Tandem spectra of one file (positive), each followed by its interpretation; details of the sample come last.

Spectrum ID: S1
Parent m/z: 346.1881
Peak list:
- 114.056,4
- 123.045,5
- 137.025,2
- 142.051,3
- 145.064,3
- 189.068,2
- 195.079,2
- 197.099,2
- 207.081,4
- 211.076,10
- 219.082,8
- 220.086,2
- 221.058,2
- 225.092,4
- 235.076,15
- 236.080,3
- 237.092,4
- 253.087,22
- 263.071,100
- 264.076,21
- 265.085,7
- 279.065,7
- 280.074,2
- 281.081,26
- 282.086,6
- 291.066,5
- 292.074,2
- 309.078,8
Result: Reads as metal adduct ion. Elutes at 3.0 min.

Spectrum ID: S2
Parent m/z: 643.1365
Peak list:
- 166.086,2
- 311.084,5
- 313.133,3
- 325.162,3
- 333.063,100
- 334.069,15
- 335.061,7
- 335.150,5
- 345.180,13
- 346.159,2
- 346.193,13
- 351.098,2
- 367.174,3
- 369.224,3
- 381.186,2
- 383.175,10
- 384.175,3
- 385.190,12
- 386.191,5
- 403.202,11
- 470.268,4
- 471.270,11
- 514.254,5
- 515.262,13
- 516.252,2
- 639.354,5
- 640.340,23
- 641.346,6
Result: [2M+Na]+ of C12H14N4O4S, probably Sulfadimethoxine, COc1cc(NS(=O)(=O)c2ccc(N)cc2)nc(OC)n1. Class: Benzene and substituted derivatives. Another ion of the same compound would help confirm this. Elutes at 3.9 min.

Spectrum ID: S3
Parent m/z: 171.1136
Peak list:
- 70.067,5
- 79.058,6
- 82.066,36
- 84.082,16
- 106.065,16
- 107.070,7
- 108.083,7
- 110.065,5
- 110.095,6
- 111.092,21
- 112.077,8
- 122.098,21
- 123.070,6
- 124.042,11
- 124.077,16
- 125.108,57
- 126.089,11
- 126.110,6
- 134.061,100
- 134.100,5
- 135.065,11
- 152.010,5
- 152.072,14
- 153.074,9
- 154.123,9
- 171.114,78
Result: Likely formula C8H14N2O2 ([M+H]+, ion C8H15N2O2+). Elutes at 0.3 min.

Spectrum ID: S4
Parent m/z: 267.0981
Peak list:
- 94.064,5
- 110.035,4
- 118.091,4
- 120.082,8 <C8H10N+>
- 122.061,13 <C7H8NO+>
- 123.080,4 <C8H11O+>
- 135.032,20
- 136.064,27
- 137.046,11 <C4H9O5+>
- 140.029,5
- 145.079,5 <C9H9N2+>
- 147.076,4
- 150.056,97 <C8H8NO2+>
- 151.058,9
- 151.090,4
- 151.128,5
- 152.058,100 <C4H10NO5+>
- 153.054,13 <C8H9O3+>
- 161.059,5 <C10H9O2+>
- 165.060,4
- 166.062,12
- 167.080,6
- 171.000,4
- 206.065,4
- 206.087,7
- 209.129,4
- 247.070,6
- 265.119,5
Result: Tentative composition C12H15N2O5+. This scan alone may not settle the call. Elutes at 0.4 min.

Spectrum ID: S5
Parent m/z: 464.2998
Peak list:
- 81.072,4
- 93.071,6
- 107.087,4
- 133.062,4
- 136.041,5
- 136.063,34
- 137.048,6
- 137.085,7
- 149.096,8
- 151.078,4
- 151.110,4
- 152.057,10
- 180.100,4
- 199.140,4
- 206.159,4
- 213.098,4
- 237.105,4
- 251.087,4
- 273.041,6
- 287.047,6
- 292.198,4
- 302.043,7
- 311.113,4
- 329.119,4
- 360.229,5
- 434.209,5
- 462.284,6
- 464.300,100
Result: Small ions: 107.087 C8H11+, 81.072 C6H9+. Elutes at 4.2 min.

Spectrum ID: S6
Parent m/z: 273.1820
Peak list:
- 81.046,13 <C4H5N2+>
- 81.071,31 <C6H9+>
- 105.072,11 <C8H9+>
- 121.103,12 <C9H13+>
- 123.081,13 <C8H11O+>
- 131.087,11 <C10H11+>
- 133.107,10
- 149.098,15 <C10H13O+>
- 150.130,15 <C10H16N+>
- 157.102,13 <C12H13+>
- 164.142,18
- 166.125,16 <C10H16NO+>
- 178.089,11 <C10H12NO2+>
- 182.156,37 <C11H20NO+>
- 184.132,18
- 191.156,25 <C12H19N2+>
- 192.139,28 <C12H18NO+>
- 193.132,29
- 194.119,14 <C11H16NO2+>
- 202.061,11
- 209.107,12
- 210.150,42 <C12H20NO2+>
- 211.140,43
- 219.151,62 <C13H19N2O+>
- 228.159,12 <C12H22NO3+>
- 237.159,36 <C13H21N2O2+>
- 255.170,37 <C13H23N2O3+>
- 273.181,100 <C13H25N2O4+ precursor>
Result: Tentative composition C13H25N2O4+. This scan alone may not settle the call. Elutes at 2.8 min.

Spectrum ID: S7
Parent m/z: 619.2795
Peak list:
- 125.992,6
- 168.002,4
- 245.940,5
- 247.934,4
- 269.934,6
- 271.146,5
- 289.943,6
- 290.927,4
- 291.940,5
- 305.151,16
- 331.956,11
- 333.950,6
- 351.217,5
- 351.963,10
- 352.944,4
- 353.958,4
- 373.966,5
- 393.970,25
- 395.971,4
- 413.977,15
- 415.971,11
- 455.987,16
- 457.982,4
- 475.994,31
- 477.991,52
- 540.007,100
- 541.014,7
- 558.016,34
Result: Tentative composition C33H39N4O8+. This scan alone may not settle the call. Some main peaks are unassigned, so the spectrum may be mixed. Elutes at 4.3 min.

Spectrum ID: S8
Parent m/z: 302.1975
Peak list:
- 81.071,9 <C6H9+>
- 83.049,6 <C5H7O+>
- 84.082,34 <C5H10N+>
- 91.055,8 <C7H7+>
- 98.062,8 <C5H8NO+>
- 100.077,30 <C5H10NO+>
- 101.061,22 <C5H9O2+>
- 105.070,6 <C8H9+>
- 109.103,7 <C8H13+>
- 112.077,51 <C6H10NO+>
- 123.118,10 <C9H15+>
- 130.087,20 <C6H12NO2+>
- 133.103,13 <C10H13+>
- 138.092,17 <C8H12NO+>
- 151.112,26 <C10H15O+>
- 162.056,38 <C9H8NO2+>
- 168.140,46 <C10H18NO+>
- 186.151,19 <C10H20NO2+>
- 195.033,12
- 213.045,21
- 222.186,12 <C14H24NO+>
- 231.055,28
- 240.200,6 <C14H26NO2+>
- 249.064,13
- 250.181,81
- 251.182,7
- 286.202,100
- 287.203,8
Result: Tentative composition C15H28NO5+. Elutes at 3.1 min.

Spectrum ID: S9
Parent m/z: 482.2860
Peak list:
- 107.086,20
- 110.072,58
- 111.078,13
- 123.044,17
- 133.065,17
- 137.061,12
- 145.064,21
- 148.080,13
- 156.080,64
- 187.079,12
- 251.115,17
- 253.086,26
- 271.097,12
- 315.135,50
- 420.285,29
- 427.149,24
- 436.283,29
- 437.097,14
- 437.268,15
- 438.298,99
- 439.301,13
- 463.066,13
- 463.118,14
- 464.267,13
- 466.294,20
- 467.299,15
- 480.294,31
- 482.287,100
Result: Losses from the precursor: CO2 to 438.298, CH3NO to 437.268, CH2O2 to 436.283. Tentative formulas, best first: C24H40N3O7+ (score 0.10, explains 79%). Elutes at 3.8 min.

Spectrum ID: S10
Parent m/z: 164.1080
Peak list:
- 77.040,11 <C6H5+>
- 84.961,10
- 91.055,42 <C7H7+>
- 95.051,5 <C6H7O+>
- 103.055,98 <C8H7+>
- 104.060,11
- 107.050,25 <C7H7O+>
- 108.054,6
- 109.056,5
- 115.056,5 <C9H7+>
- 117.069,7 <C9H9+>
- 118.069,6
- 119.053,8
- 119.086,11 <C9H11+>
- 120.082,100 <C8H10N+>
- 121.085,18
- 128.063,19
- 129.071,6 <C10H9+>
- 131.051,5
- 132.057,16
- 133.062,8
- 134.061,9 <C8H8NO+>
- 135.068,32
- 145.074,10
- 147.081,48 <C10H11O+>
Result: Likely formula C10H13NO ([M+H]+, ion C10H14NO+). Elutes at 0.5 min.

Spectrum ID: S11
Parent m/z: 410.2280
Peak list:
- 93.046,7 <C5H5N2+>
- 95.062,4 <C5H7N2+>
- 110.073,97 <C5H8N3+>
- 111.081,7 <C7H11O+>
- 131.085,3
- 133.103,3
- 135.080,7
- 136.064,4
- 137.098,4 <C9H13O+>
- 149.132,3
- 152.060,4
- 156.078,100 <C6H10N3O2+>
- 157.080,9
- 161.063,4 <C10H9O2+>
- 173.136,3
- 178.998,3
- 201.047,3
- 201.127,7
- 221.082,3
- 223.096,4
- 238.038,4 <C10H8NO6+>
- 305.086,5
- 313.096,4
- 337.061,3
- 364.226,5 <C19H30N3O4+>
- 407.218,6
- 408.230,4
- 410.230,27 <C20H32N3O6+ precursor>
Result: Tentative composition C20H32N3O6+. Elutes at 3.3 min.

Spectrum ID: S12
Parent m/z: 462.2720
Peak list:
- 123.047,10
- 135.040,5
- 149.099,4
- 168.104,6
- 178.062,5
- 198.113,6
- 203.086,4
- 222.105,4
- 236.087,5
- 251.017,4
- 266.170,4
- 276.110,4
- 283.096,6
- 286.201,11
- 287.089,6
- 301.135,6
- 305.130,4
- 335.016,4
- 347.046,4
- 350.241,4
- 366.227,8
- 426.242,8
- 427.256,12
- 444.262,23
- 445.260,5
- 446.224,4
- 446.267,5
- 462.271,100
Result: Losses from the precursor: H2O to 444.262. Elutes at 3.2 min.

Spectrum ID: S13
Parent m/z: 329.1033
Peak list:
- 107.049,9 <C7H7O+>
- 123.043,3
- 145.066,5 <C10H9O+>
- 161.061,2
- 173.061,9 <C11H9O2+>
- 183.080,3
- 195.079,3
- 197.097,6 <C14H13O+>
- 199.077,3
- 207.082,10 <C15H11O+>
- 210.069,7
- 211.076,8 <C14H11O2+>
- 219.085,3
- 221.098,27 <C16H13O+>
- 222.098,5
- 225.092,40 <C15H13O2+>
- 226.094,5
- 231.081,3
- 239.105,5
- 249.092,43 <C17H13O2+>
- 250.094,4
- 253.088,15 <C16H13O3+>
- 267.102,100 <C17H15O3+>
- 268.105,9
- 271.098,8 <C16H15O4+>
- 277.087,14
- 295.097,26
- 296.098,3
Result: Likely formula C18H16O6 ([M+H]+, ion C18H17O6+). Elutes at 3.7 min.

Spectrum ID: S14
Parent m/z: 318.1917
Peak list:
- 91.055,8 <C7H7+>
- 100.079,5
- 101.059,12 <C5H9O2+>
- 102.092,7 <C5H12NO+>
- 103.052,6
- 109.102,6 <C8H13+>
- 112.077,6 <C6H10NO+>
- 123.082,22 <C8H11O+>
- 131.009,6
- 137.098,7 <C9H13O+>
- 146.107,7
- 152.069,7
- 171.037,5
- 171.118,8 <C13H15+>
- 195.029,5
- 203.068,5
- 211.077,6
- 222.152,18 <C13H20NO2+>
- 226.068,5
- 239.018,6
- 240.158,6
- 258.170,100 <C13H24NO4+>
- 259.179,7
- 260.174,8
- 273.180,6
- 281.116,7
- 282.189,6
- 318.189,26
Result: Tentative composition C15H28NO6+. This scan alone may not settle the call. Elutes at 2.7 min.

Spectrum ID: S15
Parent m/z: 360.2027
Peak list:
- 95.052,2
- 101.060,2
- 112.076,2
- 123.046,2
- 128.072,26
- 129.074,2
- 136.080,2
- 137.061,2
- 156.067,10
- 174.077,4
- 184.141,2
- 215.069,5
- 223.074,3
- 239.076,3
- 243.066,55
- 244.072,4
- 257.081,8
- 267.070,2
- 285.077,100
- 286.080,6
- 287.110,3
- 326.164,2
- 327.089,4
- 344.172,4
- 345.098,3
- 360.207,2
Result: The ion is C17H30NO7+. This scan alone may not settle the call. Some main peaks are unassigned, so the spectrum may be mixed. Elutes at 3.1 min.

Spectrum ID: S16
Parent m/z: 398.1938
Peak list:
- 110.073,10 <C5H8N3+>
- 154.089,6 <C8H12NO2+>
- 209.043,6 <C5H9N2O7+>
- 316.167,17 <C17H22N3O3+>
- 317.155,7 <C17H21N2O4+>
- 318.182,6 <C17H24N3O3+>
- 319.167,7 <C17H23N2O4+>
- 334.178,30 <C17H24N3O4+>
- 335.194,6
- 337.179,5 <C17H25N2O5+>
- 352.188,100 <C17H26N3O5+>
- 353.186,20
- 364.210,5
- 398.194,51 <C18H28N3O7+ precursor>
Result: Tentative composition C18H28N3O7+. Elutes at 2.7 min.

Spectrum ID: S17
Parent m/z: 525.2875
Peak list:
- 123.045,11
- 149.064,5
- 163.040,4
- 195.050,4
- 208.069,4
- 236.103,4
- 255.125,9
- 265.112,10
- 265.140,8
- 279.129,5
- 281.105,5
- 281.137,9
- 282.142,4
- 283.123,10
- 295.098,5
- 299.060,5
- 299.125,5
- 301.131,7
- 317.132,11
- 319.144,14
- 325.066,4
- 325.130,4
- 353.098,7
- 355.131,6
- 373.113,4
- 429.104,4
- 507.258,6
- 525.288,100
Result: Tentative composition C22H46NaO12+. Another ion of the same compound would help confirm this. Elutes at 3.3 min.

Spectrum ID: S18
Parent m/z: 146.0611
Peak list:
- 62.984,3
- 91.057,3
- 99.005,3
- 104.012,4
- 128.050,100 <C9H6N+>
- 129.048,14
- 146.061,39 <C9H8NO+ precursor>
Result: The ion is C9H8NO+. This scan alone may not settle the call. Elutes at 3.0 min.

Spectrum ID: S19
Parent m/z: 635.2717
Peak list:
- 124.078,6 <C7H10NO+>
- 140.070,17
- 142.089,12 <C7H12NO2+>
- 148.076,20 <C9H10NO+>
- 164.068,6 <C4H10N3O4+>
- 180.103,9 <C10H14NO2+>
- 182.079,6 <C4H12N3O5+>
- 261.127,7
- 285.119,8
- 287.136,33
- 293.140,7
- 295.095,7 <C13H15N2O6+>
- 297.122,6
- 303.134,16
- 305.151,100
- 306.152,16
- 327.131,8 <C13H19N4O6+>
- 353.097,9
- 387.070,14 <C19H15O9+>
- 409.189,8
- 450.204,15 <C25H28N3O5+>
- 451.211,7
- 452.220,10
- 453.220,7
- 474.177,7
- 477.186,6
- 478.199,13 <C26H28N3O6+>
- 617.254,10
Result: Likely formula C33H38N4O9 ([M+H]+, ion C33H39N4O9+). Elutes at 3.8 min.

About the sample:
Source: Ceratotherium simum simum
MS platform: maXis
Study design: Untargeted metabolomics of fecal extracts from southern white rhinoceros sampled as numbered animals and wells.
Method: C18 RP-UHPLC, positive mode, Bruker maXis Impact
Material: feces
Extract: methanol
Project: SD Zoo - TheWilds - Maxis
MassIVE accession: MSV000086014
